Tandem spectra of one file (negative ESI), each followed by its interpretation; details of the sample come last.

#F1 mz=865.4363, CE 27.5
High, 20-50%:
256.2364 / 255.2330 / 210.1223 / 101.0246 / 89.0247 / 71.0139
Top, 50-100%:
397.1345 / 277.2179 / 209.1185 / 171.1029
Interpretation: By mass alone: 171.1029 C9H15O3-, 101.0246 C4H5O3-, 89.0247 C3H5O3-, 71.0139 C3H3O2-. Possible markers: 89.0247 (lactate).

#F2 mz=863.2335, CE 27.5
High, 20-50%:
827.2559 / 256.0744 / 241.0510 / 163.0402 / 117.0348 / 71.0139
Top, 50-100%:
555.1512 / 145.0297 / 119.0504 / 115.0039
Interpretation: By mass alone: 115.0039 C4H3O4-, 71.0139 C3H3O2-.

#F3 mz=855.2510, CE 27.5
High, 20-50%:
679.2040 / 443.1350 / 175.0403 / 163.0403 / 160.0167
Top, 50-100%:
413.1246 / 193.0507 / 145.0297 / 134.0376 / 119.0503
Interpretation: Ion formula probably C45H43O17-. Confidence 0.66.
Assigned peaks: 679.2040 C35H35O14-; 443.1350 C23H23O9-; 413.1246 C22H21O8-; 193.0507 C10H9O4-; 175.0403 C10H7O3-; 163.0403 C9H7O3-; 145.0297 C9H5O2-; 134.0376 C8H6O2-•; 119.0503 C8H7O-

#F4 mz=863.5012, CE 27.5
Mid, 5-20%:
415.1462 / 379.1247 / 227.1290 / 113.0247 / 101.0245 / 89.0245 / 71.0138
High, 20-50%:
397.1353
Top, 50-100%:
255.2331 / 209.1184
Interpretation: Ion formula probably C43H75O17-. Confidence 0.62.
Assigned peaks: 415.1462 C15H27O13-; 397.1353 C15H25O12-; 379.1247 C15H23O11-; 255.2331 C16H31O2-; 227.1290 C12H19O4-; 209.1184 C12H17O3-; 113.0247 C5H5O3-; 101.0245 C4H5O3-; 89.0245 C3H5O3-; 71.0138 C3H3O2-

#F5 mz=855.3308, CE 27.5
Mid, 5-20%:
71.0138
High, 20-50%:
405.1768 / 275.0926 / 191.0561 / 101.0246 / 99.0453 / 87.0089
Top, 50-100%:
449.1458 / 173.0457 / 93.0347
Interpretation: Ion formula probably C40H55O20-. Confidence 0.59.
Assigned peaks: 449.1458 C22H25O10-; 405.1768 C18H29O10-; 275.0926 C15H15O5-; 191.0561 C7H11O6-; 173.0457 C7H9O5-; 101.0246 C4H5O3-; 99.0453 C5H7O2-; 93.0347 C6H5O-; 87.0089 C3H3O3-; 71.0138 C3H3O2-

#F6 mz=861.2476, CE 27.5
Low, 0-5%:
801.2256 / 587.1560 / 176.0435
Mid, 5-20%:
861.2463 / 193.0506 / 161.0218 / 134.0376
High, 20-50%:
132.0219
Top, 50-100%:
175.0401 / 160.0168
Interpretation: Tentatively COc1cc(C=CC(=O)OCC2OC(COC(C)=O)(OC3OC(COC(C)=O)C(OC(C)=O)C(OC(C)=O)C3O)C(OC(=O)C=Cc3ccc(O)c(OC)c3)C2O)ccc1O or a related isomer (C40H46O21, [M-H]-). Confidence 0.53.
Assigned peaks: 861.2463 precursor; 801.2256 C38H41O19-; 587.1560 C32H27O11-; 193.0506 C10H9O4-; 175.0401 C10H7O3-; 134.0376 C8H6O2-•

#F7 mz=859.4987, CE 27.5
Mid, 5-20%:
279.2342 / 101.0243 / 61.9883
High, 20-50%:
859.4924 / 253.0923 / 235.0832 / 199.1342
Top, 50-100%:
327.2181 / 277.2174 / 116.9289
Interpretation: By mass alone: 101.0243 C4H5O3-.

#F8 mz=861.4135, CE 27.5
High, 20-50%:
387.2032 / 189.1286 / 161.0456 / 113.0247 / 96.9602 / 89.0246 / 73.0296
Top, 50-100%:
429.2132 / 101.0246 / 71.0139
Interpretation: By mass alone: 161.0456 C6H9O5-, 113.0247 C5H5O3-, 101.0246 C4H5O3-, 89.0246 C3H5O3-, 73.0296 C3H5O2-, 71.0139 C3H3O2-. Possible markers: 161.0456 (hexose fragment), 113.0247 (hexuronic acid or hexose fragment), 89.0246 (lactate). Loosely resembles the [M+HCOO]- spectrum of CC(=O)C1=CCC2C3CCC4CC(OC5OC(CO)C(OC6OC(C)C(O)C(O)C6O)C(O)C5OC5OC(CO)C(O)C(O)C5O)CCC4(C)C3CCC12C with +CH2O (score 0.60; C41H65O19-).

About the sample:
Species named by the depositors: Juncus setchuensis
Instrument: Q Exactive
Study: Reference metabolome of Juncus setchuensis, several tissues, redundant spectra removed
